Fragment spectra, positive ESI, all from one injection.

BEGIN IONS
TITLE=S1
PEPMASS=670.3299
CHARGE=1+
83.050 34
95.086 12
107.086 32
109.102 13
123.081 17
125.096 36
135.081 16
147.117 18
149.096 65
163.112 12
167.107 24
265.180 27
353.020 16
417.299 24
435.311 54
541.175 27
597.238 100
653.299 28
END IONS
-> By mass alone: 163.112 C11H15O+, 149.096 C10H13O+, 147.117 C11H15+, 135.081 C9H11O+, 125.096 C8H13O+, 123.081 C8H11O+, 109.102 C8H13+, 107.086 C8H11+, 95.086 C7H11+, 83.050 C5H7O+. Formula: undetermined. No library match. Eluted at 804 s.

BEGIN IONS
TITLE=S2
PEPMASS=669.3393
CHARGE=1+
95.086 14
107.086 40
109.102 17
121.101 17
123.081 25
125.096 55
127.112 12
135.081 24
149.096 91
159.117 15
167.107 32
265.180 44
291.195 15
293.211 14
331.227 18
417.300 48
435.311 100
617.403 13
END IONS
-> By mass alone: 159.117 C12H15+, 149.096 C10H13O+, 135.081 C9H11O+, 127.112 C8H15O+, 125.096 C8H13O+, 123.081 C8H11O+, 121.101 C9H13+, 109.102 C8H13+, 107.086 C8H11+, 95.086 C7H11+. Ranked ion formulas (unconfirmed): C34H54O11P+ 0.26. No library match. Eluted at 806 s.

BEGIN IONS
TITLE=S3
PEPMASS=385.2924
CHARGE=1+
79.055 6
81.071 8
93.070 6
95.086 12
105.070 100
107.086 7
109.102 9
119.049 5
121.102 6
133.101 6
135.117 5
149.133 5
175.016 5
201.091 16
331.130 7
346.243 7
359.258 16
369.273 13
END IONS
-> [M+Na]+ of C20H42O5; a weak lead is 3,6,9,12-Tetraoxatetracosan-1-ol, CCCCCCCCCCCCOCCOCCOCCOCCO or something close to it. Another ion of the same compound would help confirm this. Estimated probability 0.56. Eluted at 806 s.
Peak formulas, by exact mass: m/z 79.055 C6H7+; m/z 81.071 C6H9+; m/z 93.070 C7H9+; m/z 95.086 C7H11+; m/z 105.070 C8H9+; m/z 107.086 C8H11+; m/z 109.102 C8H13+; m/z 121.102 C9H13+; m/z 133.101 C10H13+; m/z 135.117 C10H15+; m/z 149.133 C11H17+

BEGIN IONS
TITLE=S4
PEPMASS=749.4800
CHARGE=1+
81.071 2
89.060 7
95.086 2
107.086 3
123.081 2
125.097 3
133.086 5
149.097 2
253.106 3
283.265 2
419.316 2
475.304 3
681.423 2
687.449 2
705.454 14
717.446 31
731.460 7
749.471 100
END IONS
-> By mass alone: 149.097 C10H13O+, 133.086 C6H13O3+, 125.097 C8H13O+, 123.081 C8H11O+, 107.086 C8H11+, 95.086 C7H11+, 89.060 C4H9O2+, 81.071 C6H9+. Formula: undetermined. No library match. Eluted at 810 s.

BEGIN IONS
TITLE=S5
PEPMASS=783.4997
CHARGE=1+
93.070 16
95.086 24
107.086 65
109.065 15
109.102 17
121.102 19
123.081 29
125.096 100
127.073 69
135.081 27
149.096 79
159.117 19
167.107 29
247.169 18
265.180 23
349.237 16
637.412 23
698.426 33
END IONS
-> By mass alone: 159.117 C12H15+, 149.096 C10H13O+, 135.081 C9H11O+, 125.096 C8H13O+, 123.081 C8H11O+, 121.102 C9H13+, 109.102 C8H13+, 109.065 C7H9O+, 107.086 C8H11+, 95.086 C7H11+, 93.070 C7H9+. Formula: undetermined. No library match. Eluted at 810 s.

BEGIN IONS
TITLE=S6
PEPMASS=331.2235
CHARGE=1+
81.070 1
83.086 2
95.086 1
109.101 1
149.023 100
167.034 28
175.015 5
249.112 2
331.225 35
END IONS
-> Tentative composition C19H32NaO3+. Eluted at 812 s.

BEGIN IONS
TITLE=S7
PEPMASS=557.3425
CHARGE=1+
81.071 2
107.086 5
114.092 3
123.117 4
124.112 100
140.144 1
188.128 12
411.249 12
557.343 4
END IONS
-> Ranked ion formulas (unconfirmed): C28H49N2O9+ 0.63. Assuming C28H49N2O9+: fragment formulas: 411.249 C21H35N2O6+, 188.128 C9H18NO3+, 124.112 C8H14N+, 123.117 C9H15+, 107.086 C8H11+. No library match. Eluted at 817 s.

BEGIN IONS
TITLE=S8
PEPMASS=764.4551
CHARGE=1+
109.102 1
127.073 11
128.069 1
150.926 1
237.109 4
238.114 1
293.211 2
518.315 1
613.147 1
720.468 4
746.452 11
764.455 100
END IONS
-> Tentative composition C39H67NNaO12+. Another ion of the same compound would help confirm this. Estimated probability 0.64. Eluted at 818 s.
Peak formulas, by exact mass: m/z 109.102 C8H13+; m/z 127.073 C5H12NaO2+; m/z 128.069 C4H11NNaO2+; m/z 293.211 C18H29O3+; m/z 720.468 C38H67NNaO10+ loss of CO2; m/z 764.455 precursor

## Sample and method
Organism listed for the study: Streptomyces
Mass spectrometer: Q Exactive
Extract: methanol
Project: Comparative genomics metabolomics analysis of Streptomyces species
